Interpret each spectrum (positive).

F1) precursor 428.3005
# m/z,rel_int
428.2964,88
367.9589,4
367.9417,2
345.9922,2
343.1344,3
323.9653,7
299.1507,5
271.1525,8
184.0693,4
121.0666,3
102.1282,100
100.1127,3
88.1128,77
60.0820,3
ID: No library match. No confident formula. Small ions: 102.1282 C6H16N+, 88.1128 C5H14N+. Retention 948 s.

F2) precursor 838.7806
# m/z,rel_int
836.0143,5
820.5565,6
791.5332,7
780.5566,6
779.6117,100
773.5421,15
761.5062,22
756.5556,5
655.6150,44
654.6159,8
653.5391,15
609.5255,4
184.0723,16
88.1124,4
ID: Best ion formula, uncertain: C52H104NO6+. A better scan would help confirm this. Retention 606 s.

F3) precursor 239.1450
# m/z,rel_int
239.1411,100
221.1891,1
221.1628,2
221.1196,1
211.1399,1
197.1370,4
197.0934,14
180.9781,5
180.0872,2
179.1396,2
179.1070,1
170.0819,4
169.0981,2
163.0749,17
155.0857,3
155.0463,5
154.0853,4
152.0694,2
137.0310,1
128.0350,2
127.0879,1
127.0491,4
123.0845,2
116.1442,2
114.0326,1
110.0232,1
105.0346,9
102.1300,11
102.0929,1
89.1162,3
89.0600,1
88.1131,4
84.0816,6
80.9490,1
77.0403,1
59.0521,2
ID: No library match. No confident formula. Small ions: 155.0857 C12H11+, 116.1442 C7H18N+, 88.1131 C5H14N+. Retention 739 s.

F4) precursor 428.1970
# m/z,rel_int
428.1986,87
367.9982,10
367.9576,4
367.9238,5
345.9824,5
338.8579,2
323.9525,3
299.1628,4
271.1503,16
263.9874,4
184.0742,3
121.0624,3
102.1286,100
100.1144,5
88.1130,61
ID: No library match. Candidate ion formulas, none certain: C26H26N3O3+ (score 0.23, explains 52%). Small ions: 102.1286 C6H16N+, 88.1130 C5H14N+. Retention 989 s.

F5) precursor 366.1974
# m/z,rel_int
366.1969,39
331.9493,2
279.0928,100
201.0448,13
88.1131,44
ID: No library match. Candidate ion formulas, none certain: C25H24N3+ (score 0.16, explains 79%). Small ions: 88.1131 C5H14N+. Retention 870 s.

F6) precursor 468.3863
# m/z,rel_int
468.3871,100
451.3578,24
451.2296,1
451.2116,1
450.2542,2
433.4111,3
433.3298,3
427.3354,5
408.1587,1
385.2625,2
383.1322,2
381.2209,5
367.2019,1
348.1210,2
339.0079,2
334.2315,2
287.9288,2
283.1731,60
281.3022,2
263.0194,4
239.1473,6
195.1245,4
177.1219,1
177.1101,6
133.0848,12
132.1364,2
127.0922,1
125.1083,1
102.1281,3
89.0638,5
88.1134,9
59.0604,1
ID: The ion is C24H54NO7+. A better scan would help confirm this. Retention 954 s.

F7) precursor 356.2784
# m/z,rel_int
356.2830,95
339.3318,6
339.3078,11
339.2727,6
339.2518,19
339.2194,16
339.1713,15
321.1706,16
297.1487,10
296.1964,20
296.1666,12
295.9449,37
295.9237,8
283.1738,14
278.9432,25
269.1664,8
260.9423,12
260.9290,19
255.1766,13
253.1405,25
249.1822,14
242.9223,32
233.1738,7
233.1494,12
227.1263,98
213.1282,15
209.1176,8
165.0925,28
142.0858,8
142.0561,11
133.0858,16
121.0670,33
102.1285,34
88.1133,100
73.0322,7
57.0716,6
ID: Best ion formula, uncertain: C20H38NO4+. The call may need more than this one scan. Retention 813 s.

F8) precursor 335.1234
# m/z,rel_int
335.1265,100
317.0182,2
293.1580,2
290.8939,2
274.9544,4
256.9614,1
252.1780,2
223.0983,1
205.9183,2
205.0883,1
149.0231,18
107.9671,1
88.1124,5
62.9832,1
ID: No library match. Candidate ion formulas, none certain: C16H19N2O6+ (score 0.45, explains 43%). Small ions: 88.1124 C5H14N+. Retention 859 s.

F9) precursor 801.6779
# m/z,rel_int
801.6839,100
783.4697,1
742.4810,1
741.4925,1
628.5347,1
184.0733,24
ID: C46H94N2O6P+; most likely C46H93N2O6P as [M+H]+. No structure assigned. Confidence 0.79. Retention 732 s.

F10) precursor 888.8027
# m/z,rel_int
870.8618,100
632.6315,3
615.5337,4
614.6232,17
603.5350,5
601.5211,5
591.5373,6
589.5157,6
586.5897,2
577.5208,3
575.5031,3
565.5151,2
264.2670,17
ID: The ion is C56H106NO6+. Retention 634 s.

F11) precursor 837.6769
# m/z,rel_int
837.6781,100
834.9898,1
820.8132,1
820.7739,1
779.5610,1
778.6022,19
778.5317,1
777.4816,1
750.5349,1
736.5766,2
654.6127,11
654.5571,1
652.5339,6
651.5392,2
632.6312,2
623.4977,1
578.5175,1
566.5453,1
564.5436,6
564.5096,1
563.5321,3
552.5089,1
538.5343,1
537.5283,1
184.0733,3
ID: The ion is C47H95N2NaO6P+. Confidence 0.96. Retention 649 s.
Fragment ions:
538.5343 = C36H69NNa+
837.6781 = C47H95N2NaO6P+ (precursor)

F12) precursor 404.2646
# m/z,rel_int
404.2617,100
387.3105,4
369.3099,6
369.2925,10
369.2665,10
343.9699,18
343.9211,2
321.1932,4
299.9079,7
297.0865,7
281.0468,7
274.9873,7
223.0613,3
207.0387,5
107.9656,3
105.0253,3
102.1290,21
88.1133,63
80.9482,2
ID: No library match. No confident formula. Small ions: 102.1290 C6H16N+, 88.1133 C5H14N+. Retention 846 s.

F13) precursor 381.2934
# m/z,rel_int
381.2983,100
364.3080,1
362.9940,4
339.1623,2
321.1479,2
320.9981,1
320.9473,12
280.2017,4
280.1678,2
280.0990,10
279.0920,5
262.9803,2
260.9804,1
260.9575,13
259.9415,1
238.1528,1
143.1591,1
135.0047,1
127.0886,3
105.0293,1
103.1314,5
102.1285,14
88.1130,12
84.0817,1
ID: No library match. No confident formula. Small ions: 102.1285 C6H16N+, 88.1130 C5H14N+, 84.0817 C5H10N+. Retention 760 s.

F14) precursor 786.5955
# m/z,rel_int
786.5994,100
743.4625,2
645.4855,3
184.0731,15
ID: Best ion formula, uncertain: C44H85NO8P+. Confidence 0.82. Retention 799 s.
Fragment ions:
645.4855 = C36H70O7P+ (C8H15NO lost)
786.5994 = C44H85NO8P+ (precursor)

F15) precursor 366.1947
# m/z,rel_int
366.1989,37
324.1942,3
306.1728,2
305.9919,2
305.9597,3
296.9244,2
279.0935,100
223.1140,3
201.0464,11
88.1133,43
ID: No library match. Candidate ion formulas, none certain: C25H24N3+ (score 0.09, explains 47%). Small ions: 88.1133 C5H14N+. Retention 938 s.

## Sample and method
Species: Mus musculus
Sample metadata: enos background: +/+; material: kidney; genotype: db/m; health: control
Project: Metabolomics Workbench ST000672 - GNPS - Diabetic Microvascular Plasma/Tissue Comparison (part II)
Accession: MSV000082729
